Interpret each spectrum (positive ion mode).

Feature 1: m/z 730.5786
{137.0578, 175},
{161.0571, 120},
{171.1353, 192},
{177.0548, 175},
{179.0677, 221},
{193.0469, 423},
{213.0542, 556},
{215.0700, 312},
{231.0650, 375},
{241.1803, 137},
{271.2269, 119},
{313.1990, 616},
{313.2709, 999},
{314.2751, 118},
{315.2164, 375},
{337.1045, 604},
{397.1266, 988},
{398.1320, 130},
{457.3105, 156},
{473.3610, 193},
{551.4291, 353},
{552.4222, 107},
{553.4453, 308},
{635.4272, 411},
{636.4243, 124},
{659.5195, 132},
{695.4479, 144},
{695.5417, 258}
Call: Ion C41H80NO9+, likely [M+NH4]+ of C41H76O9; structure open. This scan alone may not settle the call. Estimated probability 0.72. RT 1025 s.
Fragment ions: 695.5417 C41H75O8+ (loss of H2O + NH3); 659.5195 C41H71O6+ (loss of H9NO3); 553.4453 C33H61O6+ (loss of C8H19NO3); 315.2164 C17H31O5+; 313.2709 C19H37O3+; 313.1990 C17H29O5+; 271.2269 C16H31O3+; 241.1803 C17H23N+•; 231.0650 C13H11O4+; 215.0700 C13H11O3+; 213.0542 C13H9O3+; 177.0548 C10H9O3+

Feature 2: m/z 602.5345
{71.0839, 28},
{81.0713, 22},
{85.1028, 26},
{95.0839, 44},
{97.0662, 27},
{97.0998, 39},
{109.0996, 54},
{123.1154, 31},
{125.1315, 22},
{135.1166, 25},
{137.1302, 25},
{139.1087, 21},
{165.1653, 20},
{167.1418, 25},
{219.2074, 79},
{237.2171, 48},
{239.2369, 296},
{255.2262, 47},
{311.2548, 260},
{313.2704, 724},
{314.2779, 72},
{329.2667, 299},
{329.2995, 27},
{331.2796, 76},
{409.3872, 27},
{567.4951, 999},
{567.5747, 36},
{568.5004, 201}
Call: Tentative composition C35H72NO6+. RT 1029 s.
Fragment ions: 567.4951 C35H67O5+ (loss of H2O + NH3); 329.2667 C19H37O4+; 313.2704 C19H37O3+; 311.2548 C19H35O3+; 239.2369 C16H31O+

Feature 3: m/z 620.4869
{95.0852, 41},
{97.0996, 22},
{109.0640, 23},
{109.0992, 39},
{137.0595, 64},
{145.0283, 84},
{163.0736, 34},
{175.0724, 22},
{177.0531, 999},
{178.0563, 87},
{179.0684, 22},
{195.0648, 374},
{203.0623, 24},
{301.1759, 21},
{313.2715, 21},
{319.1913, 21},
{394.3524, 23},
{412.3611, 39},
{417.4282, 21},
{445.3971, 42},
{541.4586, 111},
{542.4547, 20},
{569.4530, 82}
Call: Tentative composition C37H66NO6+. Estimated probability 0.81. RT 1030 s.
Fragment ions: 541.4586 C36H61O3+ (loss of CH5NO3); 195.0648 C10H11O4+; 177.0531 C10H9O3+; 145.0283 C9H5O2+; 137.0595 C8H9O2+; 95.0852 C7H11+
Structure candidates for C37H62O6 [M+NH4]+, most likely first: COC(=O)CCCCCCCCCCCCCCCCCCCCCCCCCOC(=O)C=Cc1ccc(O)c(OC)c1: 21%; COc1cc(C=CC(=O)OCCCCCCCCCCCCCCCCCCCCCCCCCCC(=O)O)ccc1O (in silico): 8%; something else: 71%

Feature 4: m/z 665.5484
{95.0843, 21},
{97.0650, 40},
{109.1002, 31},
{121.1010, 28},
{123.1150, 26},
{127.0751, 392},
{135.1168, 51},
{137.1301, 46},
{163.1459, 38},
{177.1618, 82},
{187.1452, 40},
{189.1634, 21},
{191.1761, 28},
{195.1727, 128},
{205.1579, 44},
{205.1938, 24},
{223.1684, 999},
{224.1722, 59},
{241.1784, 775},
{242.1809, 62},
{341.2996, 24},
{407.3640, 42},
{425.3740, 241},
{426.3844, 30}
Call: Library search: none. Tentative formulas, best first: C44H73O4+, score 0.66. If right, neutral C44H72O4, [M+H]+. Under C44H73O4+: peaks explained: 425.3740 C30H49O+, 407.3640 C30H47+, 241.1784 C14H25O3+, 223.1684 C14H23O2+, 205.1579 C14H21O+, 195.1727 C13H23O+, 135.1168 C10H15+, 127.0751 C7H11O2+. RT 1032 s.

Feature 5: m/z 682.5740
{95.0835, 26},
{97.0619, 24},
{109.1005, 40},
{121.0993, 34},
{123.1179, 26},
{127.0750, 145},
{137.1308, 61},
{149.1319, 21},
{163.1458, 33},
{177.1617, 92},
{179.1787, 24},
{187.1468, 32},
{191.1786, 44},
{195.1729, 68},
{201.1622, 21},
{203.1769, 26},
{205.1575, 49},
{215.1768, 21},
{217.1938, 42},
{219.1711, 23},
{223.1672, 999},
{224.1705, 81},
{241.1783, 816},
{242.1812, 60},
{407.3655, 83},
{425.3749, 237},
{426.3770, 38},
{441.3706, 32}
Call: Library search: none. Tentative formulas, best first: C44H76NO4+, score 0.63. Under C44H76NO4+: main product ions: 425.3749 C30H49O+, 407.3655 C30H47+, 241.1783 C14H25O3+, 223.1672 C14H23O2+, 217.1938 C16H25+, 205.1575 C14H21O+, 195.1729 C13H23O+, 191.1786 C14H23+, 127.0750 C7H11O2+, 109.1005 C8H13+. RT 1032 s.

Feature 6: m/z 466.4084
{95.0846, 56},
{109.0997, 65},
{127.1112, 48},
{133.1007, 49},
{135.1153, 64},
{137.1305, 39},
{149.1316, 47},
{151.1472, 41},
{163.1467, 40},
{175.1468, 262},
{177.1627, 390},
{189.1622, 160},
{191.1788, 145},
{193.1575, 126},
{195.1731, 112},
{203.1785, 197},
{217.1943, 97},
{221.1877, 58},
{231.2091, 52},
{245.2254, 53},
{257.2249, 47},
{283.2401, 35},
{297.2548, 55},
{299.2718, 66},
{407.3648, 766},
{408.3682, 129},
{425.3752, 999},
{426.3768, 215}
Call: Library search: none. No formula scored well. Small ions: 135.1153 C10H15+, 95.0846 C7H11+. RT 1036 s.

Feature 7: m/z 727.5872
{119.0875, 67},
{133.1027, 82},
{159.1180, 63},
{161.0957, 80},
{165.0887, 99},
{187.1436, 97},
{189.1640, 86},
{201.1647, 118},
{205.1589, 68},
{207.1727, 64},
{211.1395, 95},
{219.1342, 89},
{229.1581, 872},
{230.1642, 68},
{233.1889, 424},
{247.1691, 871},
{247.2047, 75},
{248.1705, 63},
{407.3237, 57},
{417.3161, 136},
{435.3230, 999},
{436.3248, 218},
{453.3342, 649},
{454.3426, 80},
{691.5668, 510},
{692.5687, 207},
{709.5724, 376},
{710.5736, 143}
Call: Tentative composition C46H79O6+. Estimated probability 0.89. RT 1039 s.
Fragment ions: 709.5724 C46H77O5+ (loss of H2O); 691.5668 C46H75O4+ (loss of 2 H2O); 453.3342 C30H45O3+; 247.2047 C17H27O+; 247.1691 C16H23O2+; 233.1889 C16H25O+; 229.1581 C16H21O+; 207.1727 C14H23O+; 205.1589 C14H21O+; 189.1640 C14H21+; 161.0957 C11H13O+

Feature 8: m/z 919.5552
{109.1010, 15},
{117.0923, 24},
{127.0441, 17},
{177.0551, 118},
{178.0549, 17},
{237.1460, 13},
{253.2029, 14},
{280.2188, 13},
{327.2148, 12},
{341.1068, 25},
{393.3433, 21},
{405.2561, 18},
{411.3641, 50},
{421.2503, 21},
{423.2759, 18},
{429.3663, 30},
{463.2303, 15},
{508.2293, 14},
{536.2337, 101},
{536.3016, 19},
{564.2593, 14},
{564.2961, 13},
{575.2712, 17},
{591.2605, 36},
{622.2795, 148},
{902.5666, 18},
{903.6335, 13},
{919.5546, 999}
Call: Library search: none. No formula scored well. Small ions: 109.1010 C8H13+. RT 1042 s.

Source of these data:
Organism or sample type: Euphorbia myrsinites
Instrument: Maxis II q-TOF
Study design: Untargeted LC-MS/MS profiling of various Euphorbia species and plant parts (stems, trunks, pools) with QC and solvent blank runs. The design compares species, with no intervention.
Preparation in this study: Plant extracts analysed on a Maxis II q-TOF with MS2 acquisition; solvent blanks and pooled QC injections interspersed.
Dataset: Various plant parts
Tags: Euphorbia, LC-MS
Repository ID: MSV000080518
